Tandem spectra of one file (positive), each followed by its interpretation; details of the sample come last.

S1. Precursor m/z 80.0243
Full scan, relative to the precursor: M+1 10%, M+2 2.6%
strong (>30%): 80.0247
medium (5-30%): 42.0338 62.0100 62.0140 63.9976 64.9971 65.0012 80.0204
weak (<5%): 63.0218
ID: Ion formula C2H7OS+; adduct and structure open. The selected precursor is its M+1 isotope peak. Retention time: 103 s. Energy setting: 50.

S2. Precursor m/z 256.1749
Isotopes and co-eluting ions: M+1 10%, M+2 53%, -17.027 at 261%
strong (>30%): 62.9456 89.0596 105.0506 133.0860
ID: Ion formula C10H26NO6+; adduct and structure open. This ion alone may not settle the call. Estimated probability 0.96. Retention time: 104 s. Energy setting: 50.
Peak assignments: 133.0860 C6H13O3+; 89.0596 C4H9O2+

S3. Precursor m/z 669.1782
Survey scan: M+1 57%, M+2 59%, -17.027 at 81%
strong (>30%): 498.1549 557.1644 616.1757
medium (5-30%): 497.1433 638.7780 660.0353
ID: Formula candidates: C31H34NaO15+ 0.56. If right, neutral C31H34O15, [M+Na]+. Assuming C31H34NaO15+: fragments: 557.1644 C28H29O12+, 497.1433 C26H25O10+. Retention time: 102 s. Energy setting: 50.

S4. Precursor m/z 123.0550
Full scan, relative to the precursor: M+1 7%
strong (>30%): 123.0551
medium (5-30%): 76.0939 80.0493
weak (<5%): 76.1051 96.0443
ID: Tentatively Isonicotinamide, NC(=O)c1ccncc1 or a related isomer (C6H6N2O, [M+H]+). Estimated probability 0.53. Retention time: 102 s. Energy setting: 50.
Peak assignments: 123.0551 C6H7N2O+ (precursor); 96.0443 C5H6NO+ loss of HCN; 80.0493 C5H6N+ loss of HNCO
Ranked candidates for C6H6N2O [M+H]+: Nicotinamide, NC(=O)c1cccnc1 30%; Isonicotinamide, NC(=O)c1ccncc1 30%; something else 40%

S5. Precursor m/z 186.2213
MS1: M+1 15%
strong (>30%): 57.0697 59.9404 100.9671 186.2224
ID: Best ion formula, uncertain: C12H28N+. Much of the strong signal is not assigned to this ion. Retention time: 102 s. Energy setting: 50.

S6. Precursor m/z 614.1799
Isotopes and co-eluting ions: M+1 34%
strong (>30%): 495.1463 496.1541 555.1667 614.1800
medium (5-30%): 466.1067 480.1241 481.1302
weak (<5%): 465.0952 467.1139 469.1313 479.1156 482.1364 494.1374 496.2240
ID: Tentatively 5'-Methylthioinosine, CSCC1OC(n2cnc3c(=O)[nH]cnc32)C(O)C1O or a related isomer (C11H14N4O4S, [2M+NH4]+). This ion alone may not settle the call. Estimated probability 0.56. Retention time: 103 s. Energy setting: 50.
Peak assignments: 614.1800 C22H32N9O8S2+ (precursor); 496.1541 C18H26N9O4S2+; 495.1463 C20H27N6O5S2+

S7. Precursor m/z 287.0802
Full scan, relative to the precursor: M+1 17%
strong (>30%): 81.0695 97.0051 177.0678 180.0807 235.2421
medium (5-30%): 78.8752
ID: Likely formula C9H20O6P2 ([M+H]+, ion C9H21O6P2+). Estimated probability 0.72. Retention time: 104 s. Energy setting: 50.
Peak assignments: 177.0678 C7H14O3P+; 97.0051 CH6O3P+; 81.0695 C6H9+
Ranked candidates for C9H20O6P2 [M+H]+: CCC1(COP(C)(=O)OC)COP(C)(=O)OC1 39%; something else 61%

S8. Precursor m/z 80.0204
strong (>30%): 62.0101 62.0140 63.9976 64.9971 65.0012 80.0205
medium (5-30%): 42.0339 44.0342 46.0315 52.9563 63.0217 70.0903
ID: Losses from the precursor: H2O to 62.0101. The spectrum may be mixed. Retention time: 105 s. Energy setting: 50.

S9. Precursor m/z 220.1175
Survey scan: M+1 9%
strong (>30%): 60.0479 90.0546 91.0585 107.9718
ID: Likely formula C9H17NO5 ([M+H]+, ion C9H18NO5+). Much of the strong signal is not assigned to this ion. Retention time: 103 s. Energy setting: 50.

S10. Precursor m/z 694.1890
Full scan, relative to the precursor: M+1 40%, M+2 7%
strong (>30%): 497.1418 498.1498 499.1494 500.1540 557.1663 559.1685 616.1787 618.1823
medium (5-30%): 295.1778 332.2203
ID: Unassigned. Retention time: 104 s. Energy setting: 50.

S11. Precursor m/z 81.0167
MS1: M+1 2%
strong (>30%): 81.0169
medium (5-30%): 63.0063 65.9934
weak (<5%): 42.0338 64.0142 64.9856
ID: Losses from the precursor: H2O to 63.0063. By mass alone: 42.0338 C2H4N+. Retention time: 102 s. Energy setting: 50.

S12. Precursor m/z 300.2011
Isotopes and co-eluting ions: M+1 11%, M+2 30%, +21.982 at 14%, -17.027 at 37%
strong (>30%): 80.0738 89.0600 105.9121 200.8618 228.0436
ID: Ion formula C12H30NO7+; adduct and structure open. A better scan would help confirm this. Much of the strong signal is not assigned to this ion. Retention time: 103 s. Energy setting: 50.

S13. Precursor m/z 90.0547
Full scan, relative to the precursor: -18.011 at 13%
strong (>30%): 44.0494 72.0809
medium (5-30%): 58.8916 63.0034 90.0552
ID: Likely formula C3H7NO2 ([M+H]+, ion C3H8NO2+). Estimated probability 0.83. Retention time: 103 s. Energy setting: 50.
Peak assignments: 90.0552 C3H8NO2+ (precursor); 44.0494 C2H6N+ loss of CH2O2
Ranked candidates for C3H7NO2 [M+H]+: Sarcosine, CNCC(=O)O 17%; something else 83%

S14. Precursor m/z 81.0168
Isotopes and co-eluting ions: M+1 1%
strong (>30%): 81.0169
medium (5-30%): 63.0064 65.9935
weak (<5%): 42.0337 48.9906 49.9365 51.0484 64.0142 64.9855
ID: Losses from the precursor: H2O to 63.0064. By mass alone: 42.0337 C2H4N+. Retention time: 106 s. Energy setting: 50.

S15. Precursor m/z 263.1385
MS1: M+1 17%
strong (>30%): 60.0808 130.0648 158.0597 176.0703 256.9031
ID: Best ion formula, uncertain: C14H19N2O3+. Estimated probability 0.75. Retention time: 106 s. Energy setting: 50.
Peak assignments: 176.0703 C10H10NO2+ loss of C4H9NO; 158.0597 C10H8NO+; 130.0648 C9H8N+; 60.0808 C3H10N+
Ranked candidates for C14H18N2O3 [M]+: C[N+](C)(C)C(Cc1c[nH]c2ccc(O)cc12)C(=O)[O-] 19%; something else 81%

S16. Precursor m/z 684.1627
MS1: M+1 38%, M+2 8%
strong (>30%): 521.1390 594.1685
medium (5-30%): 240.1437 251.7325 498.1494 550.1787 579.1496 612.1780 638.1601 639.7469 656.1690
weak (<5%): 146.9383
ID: Formula candidates: C22H38NO21S+ 0.26. Losses from the precursor: CO to 656.1690. Retention time: 104 s. Energy setting: 50.

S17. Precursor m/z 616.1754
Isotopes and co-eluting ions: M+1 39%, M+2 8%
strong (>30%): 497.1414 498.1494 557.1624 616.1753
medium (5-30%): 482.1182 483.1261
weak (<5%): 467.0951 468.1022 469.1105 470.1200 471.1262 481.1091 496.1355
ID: Formula candidates: C24H36NNaO14P+ 0.34. Retention time: 105 s. Energy setting: 50.

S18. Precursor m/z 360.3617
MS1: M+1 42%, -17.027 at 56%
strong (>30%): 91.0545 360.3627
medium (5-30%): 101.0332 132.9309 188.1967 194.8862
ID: Ion formula C25H46N+; adduct and structure open. Retention time: 106 s. Energy setting: 50.

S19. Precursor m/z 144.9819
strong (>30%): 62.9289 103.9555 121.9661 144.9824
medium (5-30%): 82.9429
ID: Likely inorganic or metal-containing ion. Estimated probability 0.65. Retention time: 105 s. Energy setting: 50.

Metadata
Species: Homo sapiens (uninfected)
Acquired on: Thermo Orbitrap Exploris 240
Run details: dose: 41 µM; time: 12 h; health: uninfected; material: red blood cells; chromatography: HILIC; Atlantis Premier BEH Z-HILIC (100 x 2.1mm, 1.7um)
Dataset: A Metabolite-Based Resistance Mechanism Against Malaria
